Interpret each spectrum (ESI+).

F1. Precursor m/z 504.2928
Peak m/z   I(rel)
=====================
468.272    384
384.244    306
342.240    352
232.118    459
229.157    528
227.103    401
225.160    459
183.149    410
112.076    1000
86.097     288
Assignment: Likely formula C23H41N3O9 ([M+H]+, ion C23H42N3O9+). RT 3.1 min.
Peaks: m/z 468.272 C23H38N3O7+ (2 H2O lost); m/z 232.118 C10H18NO5+; m/z 227.103 C10H15N2O4+; m/z 225.160 C12H21N2O2+; m/z 183.149 C10H19N2O+; m/z 112.076 C6H10NO+; m/z 86.097 C5H12N+

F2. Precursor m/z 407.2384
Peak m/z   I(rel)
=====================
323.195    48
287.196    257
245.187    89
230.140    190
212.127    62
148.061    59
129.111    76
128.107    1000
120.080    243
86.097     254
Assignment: Likely formula C18H34N2O8 ([M+H]+, ion C18H35N2O8+). This scan alone may not settle the call. RT 3.2 min.
Peaks: m/z 323.195 C17H27N2O4+ (CH8O4 lost); m/z 287.196 C14H27N2O4+; m/z 245.187 C12H25N2O3+; m/z 212.127 C11H18NO3+; m/z 148.061 C5H10NO4+; m/z 128.107 C7H14NO+; m/z 120.080 C8H10N+; m/z 86.097 C5H12N+

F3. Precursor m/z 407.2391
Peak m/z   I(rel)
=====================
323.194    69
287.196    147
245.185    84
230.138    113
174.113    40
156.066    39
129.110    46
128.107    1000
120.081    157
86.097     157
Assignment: Likely formula C18H34N2O8 ([M+H]+, ion C18H35N2O8+). This scan alone may not settle the call. RT 3.2 min.
Peaks: m/z 323.194 C17H27N2O4+ (CH8O4 lost); m/z 287.196 C14H27N2O4+; m/z 245.185 C12H25N2O3+; m/z 230.138 C11H20NO4+; m/z 174.113 C8H16NO3+; m/z 128.107 C7H14NO+; m/z 120.081 C8H10N+; m/z 86.097 C5H12N+

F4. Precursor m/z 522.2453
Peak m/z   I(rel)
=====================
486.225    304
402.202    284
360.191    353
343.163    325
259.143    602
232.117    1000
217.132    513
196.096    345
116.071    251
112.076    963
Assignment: Likely formula C25H35N3O9 ([M+H]+, ion C25H36N3O9+). RT 3.2 min.
Peaks: m/z 486.225 C25H32N3O7+ (2 H2O lost); m/z 402.202 C21H28N3O5+; m/z 360.191 C19H26N3O4+; m/z 343.163 C19H23N2O4+; m/z 259.143 C15H19N2O2+; m/z 232.117 C10H18NO5+; m/z 217.132 C13H17N2O+; m/z 196.096 C10H14NO3+; m/z 116.071 C5H10NO2+; m/z 112.076 C6H10NO+
Structure candidates for C25H35N3O9 [M+H]+, most likely first: 16% O=C(CN1CCCC1C(=O)NC(Cc1ccccc1)C(=O)N1CCCC1C(=O)O)C(O)C(O)C(O)CO (in silico); 84% none of these

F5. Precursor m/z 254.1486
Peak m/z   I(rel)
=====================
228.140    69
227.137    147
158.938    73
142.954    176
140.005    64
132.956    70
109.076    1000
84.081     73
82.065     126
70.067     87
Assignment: Neutral losses: HCN to 227.137. Small ions: 109.076 C6H9N2+, 84.081 C5H10N+, 82.065 C5H8N+. RT 3.3 min.

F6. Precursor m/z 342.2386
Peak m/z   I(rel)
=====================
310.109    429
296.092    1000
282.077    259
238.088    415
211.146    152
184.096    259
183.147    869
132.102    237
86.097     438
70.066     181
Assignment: Best ion formula, uncertain: C17H32N3O4+. Much of the strong signal is not assigned to this ion. RT 3.3 min.

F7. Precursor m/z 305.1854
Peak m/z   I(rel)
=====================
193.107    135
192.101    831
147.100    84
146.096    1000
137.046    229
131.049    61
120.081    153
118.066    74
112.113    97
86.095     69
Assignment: Likely formula C17H24N2O3 ([M+H]+, ion C17H25N2O3+). RT 3.3 min.
Peaks: m/z 192.101 C11H14NO2+; m/z 146.096 C10H12N+; m/z 131.049 C9H7O+; m/z 120.081 C8H10N+; m/z 118.066 C8H8N+; m/z 112.113 C7H14N+; m/z 86.095 C5H12N+
Structure candidates for C17H24N2O3 [M+H]+, most likely first: 18% CC(NC(Cc1ccccc1)C(=O)O)C(=O)NC1CCCC1 (in silico); 82% none of these

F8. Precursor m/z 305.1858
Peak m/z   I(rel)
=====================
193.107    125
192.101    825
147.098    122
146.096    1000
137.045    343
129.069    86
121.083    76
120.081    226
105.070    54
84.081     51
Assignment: Likely formula C17H24N2O3 ([M+H]+, ion C17H25N2O3+). RT 3.3 min.
Peaks: m/z 192.101 C11H14NO2+; m/z 146.096 C10H12N+; m/z 129.069 C10H9+; m/z 120.081 C8H10N+; m/z 105.070 C8H9+; m/z 84.081 C5H10N+
Structure candidates for C17H24N2O3 [M+H]+, most likely first: 18% CC(NC(Cc1ccccc1)C(=O)O)C(=O)NC1CCCC1 (in silico); 82% none of these

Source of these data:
Instrument: impact
Study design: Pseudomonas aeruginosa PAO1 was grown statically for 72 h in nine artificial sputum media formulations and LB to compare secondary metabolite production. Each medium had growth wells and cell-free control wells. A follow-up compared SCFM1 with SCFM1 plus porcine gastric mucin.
Sample: medium: Cordwell artificial sputum medium; setting: static 24-well plate, 37 C; run type: medium control; time: 72 h
Project: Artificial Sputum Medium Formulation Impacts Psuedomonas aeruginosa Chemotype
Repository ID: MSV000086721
